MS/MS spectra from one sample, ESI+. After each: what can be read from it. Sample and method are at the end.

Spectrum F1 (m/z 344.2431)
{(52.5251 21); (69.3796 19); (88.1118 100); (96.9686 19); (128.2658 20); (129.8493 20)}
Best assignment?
Best ion formula, uncertain: C18H34NO5+. Confidence 0.61. The spectrum may be mixed. Retention 19.3 min. Energy setting: 30.
Assigned peaks: 88.1118 C5H14N+

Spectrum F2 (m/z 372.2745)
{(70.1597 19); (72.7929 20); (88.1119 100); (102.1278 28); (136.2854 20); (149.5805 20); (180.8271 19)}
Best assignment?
Best ion formula, uncertain: C20H38NO5+. Confidence 0.89. The spectrum may be mixed. Retention 19.3 min. Energy setting: 30.
Assigned peaks: 88.1119 C5H14N+ | 102.1278 C6H16N+
Possible structures for C20H34O5 [M+NH4]+ (probability): PGD1, CCCCCC(O)C=CC1C(=O)CC(O)C1CCCCCCC(=O)O, p=0.26 | alprostadil, CCCCCC(O)C=CC1C(O)CC(=O)C1CCCCCCC(=O)O, p=0.03 | not listed, p=0.71

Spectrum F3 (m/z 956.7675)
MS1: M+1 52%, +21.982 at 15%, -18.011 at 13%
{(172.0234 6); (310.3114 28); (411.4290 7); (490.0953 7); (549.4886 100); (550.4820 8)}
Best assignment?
Tentatively CCCCCCCCC=CCCCCCCCC(=O)OCC(COP(=O)(O)OCCNC(=O)CCCCCCCCCCCCCCCCC)OC(=O)CCCCCCCCCCCCC or a related isomer (C55H106NO9P, [M+H]+). Likely class: Glycerophospholipids. Confidence 0.52. Retention 19.3 min. Energy setting: 30.
Assigned peaks: 172.0234 C6H6NO5+ | 550.4820 C34H64NO4+

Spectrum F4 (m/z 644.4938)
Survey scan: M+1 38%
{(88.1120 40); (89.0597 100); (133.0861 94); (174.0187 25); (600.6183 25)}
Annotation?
Best ion formula, uncertain: C32H70NO11+. Confidence 0.72. Retention 19.3 min. Energy setting: 30.
Assigned peaks: 89.0597 C4H9O2+ | 133.0861 C6H13O3+

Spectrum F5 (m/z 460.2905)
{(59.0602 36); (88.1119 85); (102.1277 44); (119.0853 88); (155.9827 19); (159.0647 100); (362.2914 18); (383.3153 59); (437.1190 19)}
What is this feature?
By mass alone: 159.0647 C7H11O4+, 119.0853 C9H11+, 102.1277 C6H16N+, 88.1119 C5H14N+, 59.0602 C2H7N2+. The spectrum may be mixed. Retention 19.3 min. Energy setting: 30.

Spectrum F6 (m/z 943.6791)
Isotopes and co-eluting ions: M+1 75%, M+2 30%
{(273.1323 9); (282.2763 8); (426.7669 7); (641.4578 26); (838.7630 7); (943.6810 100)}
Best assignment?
The ion is C61H92NaO6+. This ion alone may not settle the call. Retention 19.3 min. Energy setting: 30.

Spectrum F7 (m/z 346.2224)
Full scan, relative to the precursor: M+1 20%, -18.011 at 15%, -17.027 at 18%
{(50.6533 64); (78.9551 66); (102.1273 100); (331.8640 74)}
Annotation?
Best ion formula, uncertain: C17H32NO6+. A better scan would help confirm this. Some main peaks are unassigned, so the spectrum may be mixed. Retention 19.3 min. Energy setting: 30.

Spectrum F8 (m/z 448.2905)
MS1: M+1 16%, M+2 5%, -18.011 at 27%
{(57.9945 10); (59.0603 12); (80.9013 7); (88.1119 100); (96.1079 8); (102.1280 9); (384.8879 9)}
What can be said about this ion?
By mass alone: 102.1280 C6H16N+, 88.1119 C5H14N+, 59.0603 C2H7N2+. Retention 19.3 min. Energy setting: 30.

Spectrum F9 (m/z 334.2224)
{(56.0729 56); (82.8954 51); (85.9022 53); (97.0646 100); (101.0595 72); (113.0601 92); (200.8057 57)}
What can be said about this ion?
The ion is C16H32NO6+. A better scan would help confirm this. Confidence 0.93. The spectrum may be mixed. Retention 19.3 min. Energy setting: 30.
Assigned peaks: 97.0646 C6H9O+ | 101.0595 C5H9O2+ | 113.0601 C6H9O2+

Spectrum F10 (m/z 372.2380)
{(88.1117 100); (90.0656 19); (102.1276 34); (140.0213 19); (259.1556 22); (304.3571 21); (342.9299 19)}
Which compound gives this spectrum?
By mass alone: 102.1276 C6H16N+, 88.1117 C5H14N+. The spectrum may be mixed. Retention 19.3 min. Energy setting: 30.

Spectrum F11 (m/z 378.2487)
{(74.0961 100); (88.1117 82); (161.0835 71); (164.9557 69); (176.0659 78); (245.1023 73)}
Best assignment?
Best ion formula, uncertain: C18H36NO7+. A better scan would help confirm this. Confidence 0.88. The spectrum may be mixed. Retention 19.3 min. Energy setting: 30.
Assigned peaks: 74.0961 C4H12N+ | 88.1117 C5H14N+ | 161.0835 C10H11NO+•

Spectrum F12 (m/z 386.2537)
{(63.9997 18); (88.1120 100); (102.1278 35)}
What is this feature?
Best ion formula, uncertain: C20H36NO6+. A better scan would help confirm this. Confidence 0.69. The spectrum may be mixed. Retention 19.3 min. Energy setting: 30.
Assigned peaks: 88.1120 C5H14N+ | 102.1278 C6H16N+

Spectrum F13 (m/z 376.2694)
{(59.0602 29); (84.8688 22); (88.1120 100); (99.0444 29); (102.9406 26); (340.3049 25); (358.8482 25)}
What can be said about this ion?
Best ion formula, uncertain: C19H38NO6+. A better scan would help confirm this. Confidence 0.88. The spectrum may be mixed. Retention 19.3 min. Energy setting: 30.
Assigned peaks: 88.1120 C5H14N+ | 99.0444 C5H7O2+

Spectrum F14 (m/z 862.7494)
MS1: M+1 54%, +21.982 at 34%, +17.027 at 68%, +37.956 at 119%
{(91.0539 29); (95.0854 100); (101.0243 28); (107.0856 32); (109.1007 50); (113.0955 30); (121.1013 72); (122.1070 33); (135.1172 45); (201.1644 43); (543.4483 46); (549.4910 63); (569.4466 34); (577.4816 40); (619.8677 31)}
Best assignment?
Best ion formula, uncertain: C53H100NO7+. A better scan would help confirm this. Confidence 0.81. Retention 19.3 min. Energy setting: 30.
Assigned peaks: 91.0539 C7H7+ | 95.0854 C7H11+ | 107.0856 C8H11+ | 109.1007 C8H13+ | 113.0955 C7H13O+ | 121.1013 C9H13+ | 135.1172 C10H15+ | 201.1644 C15H21+ | 577.4816 C36H65O5+

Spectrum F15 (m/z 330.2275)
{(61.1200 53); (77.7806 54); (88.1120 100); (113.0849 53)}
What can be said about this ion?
The ion is C17H32NO5+. A better scan would help confirm this. The spectrum may be mixed. Retention 19.3 min. Energy setting: 30.

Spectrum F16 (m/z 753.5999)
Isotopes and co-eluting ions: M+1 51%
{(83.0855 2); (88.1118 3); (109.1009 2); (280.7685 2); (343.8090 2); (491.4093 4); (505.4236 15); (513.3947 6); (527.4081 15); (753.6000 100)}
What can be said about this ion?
Best ion formula, uncertain: C46H82NaO6+. Retention 19.3 min. Energy setting: 30.
Assigned peaks: 83.0855 C6H11+ | 109.1009 C8H13+ | 491.4093 C31H55O4+ | 505.4236 C32H57O4+ | 527.4081 C34H55O4+ | 753.6000 C46H82NaO6+ precursor

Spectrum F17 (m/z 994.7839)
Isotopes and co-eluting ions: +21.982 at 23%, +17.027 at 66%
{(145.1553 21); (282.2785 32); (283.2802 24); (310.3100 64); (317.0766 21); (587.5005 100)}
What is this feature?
Best ion formula, uncertain: C58H109NO9P+. A better scan would help confirm this. Retention 19.3 min. Energy setting: 30.

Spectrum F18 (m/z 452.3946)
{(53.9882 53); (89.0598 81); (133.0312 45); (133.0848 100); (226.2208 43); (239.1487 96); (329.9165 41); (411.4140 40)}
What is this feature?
Best ion formula, uncertain: C24H54NO6+. Confidence 0.57. The spectrum may be mixed. Retention 19.3 min. Energy setting: 30.
Assigned peaks: 239.1487 C10H23O6+
Possible structures for C24H50O6 [M+NH4]+ (probability): CCCCCCCCCCCCCCOCCOCCOCCOCCOCCO, p=0.39 | not listed, p=0.61

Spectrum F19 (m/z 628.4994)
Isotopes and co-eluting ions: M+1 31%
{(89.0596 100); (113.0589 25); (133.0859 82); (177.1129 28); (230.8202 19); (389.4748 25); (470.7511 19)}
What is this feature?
Tentatively CCCCCCCCCCCCCCOCCOCCOCCOCCOCCOCCOCCOCCOCCO or a related isomer (C32H66O10, [M+NH4]+). Likely class: Organooxygen compounds. Confidence 0.62. Retention 19.3 min. Energy setting: 30.
Assigned peaks: 89.0596 C4H9O2+ | 113.0589 C6H9O2+ | 133.0859 C6H13O3+
Possible structures for C32H66O10 [M+NH4]+ (probability): CCCCCCCCCCCCCCOCCOCCOCCOCCOCCOCCOCCOCCOCCO, p=0.62 | not listed, p=0.38

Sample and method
Organism: Caenorhabditis elegans
Instrument: Thermo Orbitrap ID-X Tribrid
Material: whole worms (day 1 adults)
Method: positive mode lipidomics, C18
Time: day 1 adult
Genotype: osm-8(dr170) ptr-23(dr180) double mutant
Medium: NGM plates with OP50, 51 mM NaCl
Run details: sample source: C.Elegans tissue
Title: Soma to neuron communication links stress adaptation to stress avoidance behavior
